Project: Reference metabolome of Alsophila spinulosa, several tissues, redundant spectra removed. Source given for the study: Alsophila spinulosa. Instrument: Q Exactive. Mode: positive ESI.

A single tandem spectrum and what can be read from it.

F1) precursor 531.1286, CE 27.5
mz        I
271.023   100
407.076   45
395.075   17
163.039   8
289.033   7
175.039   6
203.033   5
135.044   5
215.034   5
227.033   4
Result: Likely formula C29H22O10 ([M+H]+, ion C29H23O10+). (p = 0.74).
Peaks: 407.076 = C22H15O8+ loss of C7H8O2; 395.075 = C21H15O8+ loss of C8H8O2; 227.033 = C13H7O4+; 215.034 = C12H7O4+; 203.033 = C11H7O4+; 175.039 = C10H7O3+; 163.039 = C9H7O3+; 135.044 = C8H7O2+
